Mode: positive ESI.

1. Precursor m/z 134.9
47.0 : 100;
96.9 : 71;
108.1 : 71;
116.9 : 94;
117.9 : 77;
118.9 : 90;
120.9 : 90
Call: Likely inorganic or metal-containing ion. tR 12.8 min.

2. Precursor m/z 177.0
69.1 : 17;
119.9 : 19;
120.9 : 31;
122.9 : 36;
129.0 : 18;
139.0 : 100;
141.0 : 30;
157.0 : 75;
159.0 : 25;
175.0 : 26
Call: Likely inorganic or metal-containing ion. tR 12.6 min.

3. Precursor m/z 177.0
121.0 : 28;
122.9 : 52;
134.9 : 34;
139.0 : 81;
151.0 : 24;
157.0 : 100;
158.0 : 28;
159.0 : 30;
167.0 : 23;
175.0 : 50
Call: Likely inorganic or metal-containing ion. tR 12.1 min.

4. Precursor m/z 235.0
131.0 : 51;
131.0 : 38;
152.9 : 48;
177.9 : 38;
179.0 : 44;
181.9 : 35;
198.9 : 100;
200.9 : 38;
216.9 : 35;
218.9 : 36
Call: Likely inorganic or metal-containing ion. tR 13.7 min.

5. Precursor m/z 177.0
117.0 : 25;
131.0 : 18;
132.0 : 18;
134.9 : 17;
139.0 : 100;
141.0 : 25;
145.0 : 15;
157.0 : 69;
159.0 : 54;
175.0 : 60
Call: Likely inorganic or metal-containing ion. tR 13.0 min.

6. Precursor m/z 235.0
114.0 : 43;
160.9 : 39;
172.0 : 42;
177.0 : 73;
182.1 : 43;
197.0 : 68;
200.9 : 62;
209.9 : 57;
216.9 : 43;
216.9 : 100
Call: Likely inorganic or metal-containing ion. tR 14.3 min.

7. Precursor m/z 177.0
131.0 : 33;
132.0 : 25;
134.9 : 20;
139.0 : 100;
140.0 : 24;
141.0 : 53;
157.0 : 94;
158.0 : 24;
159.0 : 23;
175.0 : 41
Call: Likely inorganic or metal-containing ion. tR 13.0 min.

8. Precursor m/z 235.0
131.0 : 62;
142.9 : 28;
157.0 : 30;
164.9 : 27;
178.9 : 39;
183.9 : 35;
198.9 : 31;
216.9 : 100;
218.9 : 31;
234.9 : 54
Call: Likely inorganic or metal-containing ion. tR 13.2 min.

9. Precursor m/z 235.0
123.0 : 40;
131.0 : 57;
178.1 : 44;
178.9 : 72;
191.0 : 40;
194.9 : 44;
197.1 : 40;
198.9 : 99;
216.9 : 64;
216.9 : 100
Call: Likely inorganic or metal-containing ion. tR 14.2 min.

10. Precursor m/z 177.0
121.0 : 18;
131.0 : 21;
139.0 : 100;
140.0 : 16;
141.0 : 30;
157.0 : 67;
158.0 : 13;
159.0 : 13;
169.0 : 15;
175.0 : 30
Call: Likely inorganic or metal-containing ion. tR 12.2 min.

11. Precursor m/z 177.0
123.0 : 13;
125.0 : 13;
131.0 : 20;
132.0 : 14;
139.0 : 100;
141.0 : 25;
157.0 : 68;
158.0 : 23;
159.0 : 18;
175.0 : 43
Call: Likely inorganic or metal-containing ion. tR 12.6 min.

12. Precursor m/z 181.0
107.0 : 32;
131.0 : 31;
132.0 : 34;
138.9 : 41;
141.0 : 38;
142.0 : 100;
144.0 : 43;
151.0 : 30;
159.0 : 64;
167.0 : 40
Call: Likely inorganic or metal-containing ion. tR 13.6 min.

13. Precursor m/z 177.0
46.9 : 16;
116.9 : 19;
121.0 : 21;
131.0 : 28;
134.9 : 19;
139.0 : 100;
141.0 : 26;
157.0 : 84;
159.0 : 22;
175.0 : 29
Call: Likely inorganic or metal-containing ion. tR 12.4 min.

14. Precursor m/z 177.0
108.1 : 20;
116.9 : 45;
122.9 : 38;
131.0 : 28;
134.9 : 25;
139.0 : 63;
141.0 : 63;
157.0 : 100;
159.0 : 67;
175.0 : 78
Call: Likely inorganic or metal-containing ion. tR 14.1 min.

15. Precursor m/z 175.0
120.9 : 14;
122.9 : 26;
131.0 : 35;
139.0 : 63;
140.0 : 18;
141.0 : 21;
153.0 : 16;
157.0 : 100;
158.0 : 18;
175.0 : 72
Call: Likely inorganic or metal-containing ion. tR 13.2 min.

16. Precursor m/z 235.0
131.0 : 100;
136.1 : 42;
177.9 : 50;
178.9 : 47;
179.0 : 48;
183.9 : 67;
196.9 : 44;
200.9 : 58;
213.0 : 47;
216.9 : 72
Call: Likely inorganic or metal-containing ion. tR 12.6 min.

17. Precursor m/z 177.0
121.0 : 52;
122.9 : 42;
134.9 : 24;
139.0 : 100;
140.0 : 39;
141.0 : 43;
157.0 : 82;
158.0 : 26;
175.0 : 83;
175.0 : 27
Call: Likely inorganic or metal-containing ion. tR 12.5 min.

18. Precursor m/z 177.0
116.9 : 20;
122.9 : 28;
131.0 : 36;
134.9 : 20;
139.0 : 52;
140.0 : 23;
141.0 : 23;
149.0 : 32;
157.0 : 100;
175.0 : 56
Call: Likely inorganic or metal-containing ion. tR 12.3 min.

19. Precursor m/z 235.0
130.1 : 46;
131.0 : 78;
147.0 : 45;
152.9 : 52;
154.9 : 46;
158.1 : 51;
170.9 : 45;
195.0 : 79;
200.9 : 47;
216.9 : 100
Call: Likely inorganic or metal-containing ion. tR 14.2 min.

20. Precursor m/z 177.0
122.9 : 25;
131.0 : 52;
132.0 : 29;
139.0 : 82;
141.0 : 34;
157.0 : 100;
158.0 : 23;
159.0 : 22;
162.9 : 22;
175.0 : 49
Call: Likely inorganic or metal-containing ion. tR 13.5 min.

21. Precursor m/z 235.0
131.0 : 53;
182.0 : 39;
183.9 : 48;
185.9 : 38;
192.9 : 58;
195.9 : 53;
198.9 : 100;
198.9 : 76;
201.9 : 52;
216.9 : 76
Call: Likely inorganic or metal-containing ion. tR 13.8 min.

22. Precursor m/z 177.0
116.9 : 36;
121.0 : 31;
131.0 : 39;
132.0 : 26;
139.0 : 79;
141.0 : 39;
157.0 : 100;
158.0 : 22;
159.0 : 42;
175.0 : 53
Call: Likely inorganic or metal-containing ion. tR 14.3 min.

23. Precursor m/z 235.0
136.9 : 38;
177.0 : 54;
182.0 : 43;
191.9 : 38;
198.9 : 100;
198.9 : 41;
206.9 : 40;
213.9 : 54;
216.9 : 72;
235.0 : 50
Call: Likely inorganic or metal-containing ion. tR 13.7 min.

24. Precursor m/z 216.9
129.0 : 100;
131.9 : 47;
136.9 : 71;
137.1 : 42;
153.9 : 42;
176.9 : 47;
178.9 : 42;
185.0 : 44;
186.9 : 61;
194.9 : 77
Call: Likely inorganic or metal-containing ion. tR 13.1 min.

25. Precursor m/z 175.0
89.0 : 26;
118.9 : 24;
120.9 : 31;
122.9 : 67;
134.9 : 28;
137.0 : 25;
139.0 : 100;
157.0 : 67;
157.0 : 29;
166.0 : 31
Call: Likely inorganic or metal-containing ion. tR 13.9 min.

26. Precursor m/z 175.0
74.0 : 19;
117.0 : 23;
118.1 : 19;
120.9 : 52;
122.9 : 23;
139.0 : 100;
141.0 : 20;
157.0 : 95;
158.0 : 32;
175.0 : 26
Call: Likely inorganic or metal-containing ion. tR 14.0 min.

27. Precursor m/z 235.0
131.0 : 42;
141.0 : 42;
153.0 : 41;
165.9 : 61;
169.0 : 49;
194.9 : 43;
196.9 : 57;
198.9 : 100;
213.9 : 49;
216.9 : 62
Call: Likely inorganic or metal-containing ion. tR 13.4 min.

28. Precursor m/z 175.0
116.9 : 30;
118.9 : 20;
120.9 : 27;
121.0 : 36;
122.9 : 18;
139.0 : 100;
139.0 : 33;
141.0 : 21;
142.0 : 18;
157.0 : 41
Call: Likely inorganic or metal-containing ion. tR 13.8 min.

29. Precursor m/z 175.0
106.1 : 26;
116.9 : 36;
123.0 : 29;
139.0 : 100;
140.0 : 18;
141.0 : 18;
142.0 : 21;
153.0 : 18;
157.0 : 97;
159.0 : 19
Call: Likely inorganic or metal-containing ion. tR 13.4 min.

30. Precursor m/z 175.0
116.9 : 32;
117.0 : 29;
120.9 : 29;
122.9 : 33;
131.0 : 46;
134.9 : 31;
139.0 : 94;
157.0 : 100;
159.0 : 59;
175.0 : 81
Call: Likely inorganic or metal-containing ion. tR 12.1 min.

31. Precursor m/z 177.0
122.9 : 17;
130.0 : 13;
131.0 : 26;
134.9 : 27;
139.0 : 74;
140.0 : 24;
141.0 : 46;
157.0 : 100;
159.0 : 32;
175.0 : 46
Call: Likely inorganic or metal-containing ion. tR 13.3 min.

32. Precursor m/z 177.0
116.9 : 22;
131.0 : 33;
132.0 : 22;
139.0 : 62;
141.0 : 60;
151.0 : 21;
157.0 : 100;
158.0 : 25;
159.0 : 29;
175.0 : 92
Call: Likely inorganic or metal-containing ion. tR 12.1 min.

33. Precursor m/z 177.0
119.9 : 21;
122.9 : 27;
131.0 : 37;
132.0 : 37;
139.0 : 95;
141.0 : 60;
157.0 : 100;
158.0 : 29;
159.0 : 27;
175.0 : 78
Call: Likely inorganic or metal-containing ion. tR 12.5 min.

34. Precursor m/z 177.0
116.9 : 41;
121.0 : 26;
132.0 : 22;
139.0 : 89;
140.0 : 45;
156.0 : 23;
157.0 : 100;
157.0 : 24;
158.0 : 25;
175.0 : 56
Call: Likely inorganic or metal-containing ion. tR 12.2 min.

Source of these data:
Species: Homo sapiens
Instrument: maXis
Preparation in this study: Sputum collected in liquid nitrogen dewar; extracted with ethyl acetate and methanol; 1 hour HPLC run on maXis QTOF.
Study design: Sputum samples from cystic fibrosis patients were collected at a clinic and extracted with organic solvents. The study profiles metabolites in sputum by HPLC-MS, with extracted versus stored sample sets apparently compared.
Clinical group: cystic fibrosis
Material: sputum
Method: maXis, HPLC 1 hour
Title: HPLC CF Sputa Ex v St May 2014 maxis
Repository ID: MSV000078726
